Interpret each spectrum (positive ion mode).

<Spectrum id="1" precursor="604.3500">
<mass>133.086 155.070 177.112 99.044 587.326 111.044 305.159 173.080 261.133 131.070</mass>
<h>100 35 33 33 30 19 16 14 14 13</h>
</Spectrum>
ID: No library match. Formula: undetermined. Retention 187 s.

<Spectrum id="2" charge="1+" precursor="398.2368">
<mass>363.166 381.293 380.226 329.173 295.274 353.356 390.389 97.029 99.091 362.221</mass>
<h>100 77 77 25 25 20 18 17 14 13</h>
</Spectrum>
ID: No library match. Formula: undetermined. Small ions: 99.091 C5H11N2+. Retention 191 s.

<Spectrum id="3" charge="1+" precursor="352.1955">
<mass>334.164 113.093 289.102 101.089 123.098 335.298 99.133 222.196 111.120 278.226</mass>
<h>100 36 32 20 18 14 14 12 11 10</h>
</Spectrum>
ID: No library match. Formula: undetermined. Retention 192 s.

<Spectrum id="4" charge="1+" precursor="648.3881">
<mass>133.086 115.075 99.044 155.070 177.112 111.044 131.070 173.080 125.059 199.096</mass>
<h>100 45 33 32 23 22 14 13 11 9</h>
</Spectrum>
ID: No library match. Formula: undetermined. Retention 195 s.

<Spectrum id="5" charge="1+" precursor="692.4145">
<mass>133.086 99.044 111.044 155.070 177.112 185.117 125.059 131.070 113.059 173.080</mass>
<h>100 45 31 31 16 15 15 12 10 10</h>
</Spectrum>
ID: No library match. Formula: undetermined. Retention 199 s.

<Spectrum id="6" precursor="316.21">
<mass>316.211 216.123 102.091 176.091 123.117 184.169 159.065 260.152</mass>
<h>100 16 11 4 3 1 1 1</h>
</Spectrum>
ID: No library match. Formula: undetermined. Small ions: 123.117 C9H15+. Retention 207 s.

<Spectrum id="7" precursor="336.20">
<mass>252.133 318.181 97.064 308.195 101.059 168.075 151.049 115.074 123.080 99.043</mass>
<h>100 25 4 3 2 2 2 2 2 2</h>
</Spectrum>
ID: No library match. Formula: undetermined. Retention 209 s.

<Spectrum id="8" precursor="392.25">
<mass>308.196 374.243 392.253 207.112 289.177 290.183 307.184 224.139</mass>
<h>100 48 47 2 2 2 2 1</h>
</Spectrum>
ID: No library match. Formula: undetermined. Retention 214 s.

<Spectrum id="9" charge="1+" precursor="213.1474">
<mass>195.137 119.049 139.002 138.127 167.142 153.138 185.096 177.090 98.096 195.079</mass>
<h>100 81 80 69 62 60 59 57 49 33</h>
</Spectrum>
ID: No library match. Formula: undetermined. Small ions: 153.138 C9H17N2+, 138.127 C9H16N+. Retention 218 s.

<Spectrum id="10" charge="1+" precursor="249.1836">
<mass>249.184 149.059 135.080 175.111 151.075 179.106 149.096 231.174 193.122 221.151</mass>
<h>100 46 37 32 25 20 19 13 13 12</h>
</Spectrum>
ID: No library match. Formula: undetermined. Retention 220 s.

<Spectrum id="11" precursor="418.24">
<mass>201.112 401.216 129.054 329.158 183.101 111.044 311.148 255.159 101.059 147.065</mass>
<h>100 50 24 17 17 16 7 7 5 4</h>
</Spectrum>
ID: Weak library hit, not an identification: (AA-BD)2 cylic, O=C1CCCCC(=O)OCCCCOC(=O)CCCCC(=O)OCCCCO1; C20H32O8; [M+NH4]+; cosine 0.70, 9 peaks. Formula: undetermined. Retention 221 s.

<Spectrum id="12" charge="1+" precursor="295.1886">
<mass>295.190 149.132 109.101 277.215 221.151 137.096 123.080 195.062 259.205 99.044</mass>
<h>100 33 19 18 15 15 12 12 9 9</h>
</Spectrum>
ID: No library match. Formula: undetermined. Small ions: 149.132 C11H17+, 109.101 C8H13+. Retention 223 s.

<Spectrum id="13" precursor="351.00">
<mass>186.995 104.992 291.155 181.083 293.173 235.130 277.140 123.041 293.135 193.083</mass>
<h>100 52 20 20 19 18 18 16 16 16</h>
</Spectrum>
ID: Reads as salt cluster ion (C8H12O8Na5+). Estimated probability 0.66. Retention 233 s.

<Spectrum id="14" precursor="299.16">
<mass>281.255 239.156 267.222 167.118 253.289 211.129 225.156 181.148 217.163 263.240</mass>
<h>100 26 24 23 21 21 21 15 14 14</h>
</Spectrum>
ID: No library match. Formula: undetermined. Small ions: 167.118 C9H15N2O+. Retention 240 s.

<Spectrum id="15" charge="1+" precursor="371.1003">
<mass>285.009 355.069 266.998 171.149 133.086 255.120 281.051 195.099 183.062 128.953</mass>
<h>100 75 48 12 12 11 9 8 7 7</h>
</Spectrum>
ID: Likely siloxane background ion. Estimated probability 0.95. Retention 242 s.

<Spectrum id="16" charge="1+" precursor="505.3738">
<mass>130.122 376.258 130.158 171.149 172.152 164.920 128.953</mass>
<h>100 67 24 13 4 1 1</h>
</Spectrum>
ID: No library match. Formula: undetermined. Small ions: 130.158 C8H20N+. Retention 245 s.

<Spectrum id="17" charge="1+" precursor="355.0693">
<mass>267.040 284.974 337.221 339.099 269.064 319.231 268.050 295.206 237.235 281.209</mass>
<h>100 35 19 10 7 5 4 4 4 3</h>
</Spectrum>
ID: Likely siloxane background ion. This scan alone may not settle the call. Estimated probability 0.93. Retention 250 s.

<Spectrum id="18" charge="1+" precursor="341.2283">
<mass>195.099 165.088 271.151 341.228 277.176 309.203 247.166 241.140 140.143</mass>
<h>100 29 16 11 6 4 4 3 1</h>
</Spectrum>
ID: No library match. Formula: undetermined. Retention 267 s.

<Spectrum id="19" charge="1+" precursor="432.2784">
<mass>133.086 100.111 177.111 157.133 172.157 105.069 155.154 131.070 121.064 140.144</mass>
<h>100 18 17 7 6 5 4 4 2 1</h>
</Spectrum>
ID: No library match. Formula: undetermined. Small ions: 157.133 C8H17N2O+, 105.069 C8H9+, 100.111 C6H14N+. Retention 267 s.

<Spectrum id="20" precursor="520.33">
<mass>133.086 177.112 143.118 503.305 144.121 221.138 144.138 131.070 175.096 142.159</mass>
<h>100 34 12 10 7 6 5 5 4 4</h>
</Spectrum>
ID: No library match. Formula: undetermined. Retention 268 s.

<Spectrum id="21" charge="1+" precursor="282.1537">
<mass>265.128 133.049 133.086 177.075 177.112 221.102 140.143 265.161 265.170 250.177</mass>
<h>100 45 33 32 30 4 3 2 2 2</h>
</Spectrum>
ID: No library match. Formula: undetermined. Small ions: 133.086 C6H13O3+. Commonly read as 133.086 (polyethylene glycol unit), though other structures fit. Retention 271 s.

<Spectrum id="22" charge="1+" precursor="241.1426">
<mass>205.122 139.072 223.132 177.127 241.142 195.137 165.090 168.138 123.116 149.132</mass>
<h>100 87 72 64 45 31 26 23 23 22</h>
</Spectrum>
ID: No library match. Formula: undetermined. Small ions: 149.132 C11H17+, 123.116 C9H15+. Retention 281 s.

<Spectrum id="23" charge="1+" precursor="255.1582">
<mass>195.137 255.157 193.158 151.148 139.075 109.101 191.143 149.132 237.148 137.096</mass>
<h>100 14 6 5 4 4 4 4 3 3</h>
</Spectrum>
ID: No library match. Formula: undetermined. Small ions: 151.148 C11H19+. Retention 293 s.

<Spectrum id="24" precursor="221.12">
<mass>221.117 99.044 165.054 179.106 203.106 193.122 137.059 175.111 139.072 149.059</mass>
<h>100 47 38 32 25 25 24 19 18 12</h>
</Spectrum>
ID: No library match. Formula: undetermined. Retention 302 s.

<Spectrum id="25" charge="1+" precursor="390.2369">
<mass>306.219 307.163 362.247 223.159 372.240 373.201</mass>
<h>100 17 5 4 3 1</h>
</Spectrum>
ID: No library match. Formula: undetermined. Retention 306 s.

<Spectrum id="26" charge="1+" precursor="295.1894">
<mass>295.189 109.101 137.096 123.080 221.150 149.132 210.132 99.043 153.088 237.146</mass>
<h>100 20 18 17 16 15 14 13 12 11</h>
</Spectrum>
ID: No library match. Formula: undetermined. Small ions: 149.132 C11H17+, 109.101 C8H13+. Retention 307 s.

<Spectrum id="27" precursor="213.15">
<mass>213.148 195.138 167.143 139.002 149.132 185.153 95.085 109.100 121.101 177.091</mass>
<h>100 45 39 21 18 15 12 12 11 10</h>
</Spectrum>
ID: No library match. Formula: undetermined. Small ions: 149.132 C11H17+, 121.101 C9H13+, 95.085 C7H11+. Retention 318 s.

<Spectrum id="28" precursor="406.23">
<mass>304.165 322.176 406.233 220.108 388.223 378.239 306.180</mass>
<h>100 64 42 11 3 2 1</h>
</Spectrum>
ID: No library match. Formula: undetermined. Retention 322 s.

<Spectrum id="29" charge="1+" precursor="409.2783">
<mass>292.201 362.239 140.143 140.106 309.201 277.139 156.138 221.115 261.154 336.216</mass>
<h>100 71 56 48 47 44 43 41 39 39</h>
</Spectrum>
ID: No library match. Formula: undetermined. Small ions: 156.138 C9H18NO+, 140.143 C9H18N+. Retention 328 s.

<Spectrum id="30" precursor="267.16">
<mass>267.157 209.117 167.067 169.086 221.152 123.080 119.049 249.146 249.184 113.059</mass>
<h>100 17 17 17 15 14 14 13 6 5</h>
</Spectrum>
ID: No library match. Formula: undetermined. Retention 329 s.

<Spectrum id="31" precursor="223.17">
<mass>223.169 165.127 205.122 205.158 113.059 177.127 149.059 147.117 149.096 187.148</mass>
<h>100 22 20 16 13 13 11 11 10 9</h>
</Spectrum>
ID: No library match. Formula: undetermined. Small ions: 149.096 C10H13O+, 147.117 C11H15+. Retention 331 s.

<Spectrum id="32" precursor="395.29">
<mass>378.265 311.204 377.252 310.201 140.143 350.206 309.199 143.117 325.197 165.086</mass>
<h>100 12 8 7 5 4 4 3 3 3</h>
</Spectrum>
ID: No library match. Formula: undetermined. Retention 333 s.

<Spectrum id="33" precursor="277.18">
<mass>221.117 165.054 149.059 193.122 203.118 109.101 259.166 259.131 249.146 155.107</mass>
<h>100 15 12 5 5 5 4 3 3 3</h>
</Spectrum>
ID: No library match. Formula: undetermined. Retention 339 s.

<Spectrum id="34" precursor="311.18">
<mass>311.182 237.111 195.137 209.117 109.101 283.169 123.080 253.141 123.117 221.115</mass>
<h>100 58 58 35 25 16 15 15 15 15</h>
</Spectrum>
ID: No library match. Formula: undetermined. Small ions: 123.117 C9H15+, 109.101 C8H13+. Retention 340 s.

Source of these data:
Sample origin: Homo sapiens
Instrument: LTQ Orbitrap Velos
Treatment: icMERS-CoV infection
Time: 48 h
Material: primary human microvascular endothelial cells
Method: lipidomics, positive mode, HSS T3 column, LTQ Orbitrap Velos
Extract: MPLEx chloroform phase (lipids)
Dataset: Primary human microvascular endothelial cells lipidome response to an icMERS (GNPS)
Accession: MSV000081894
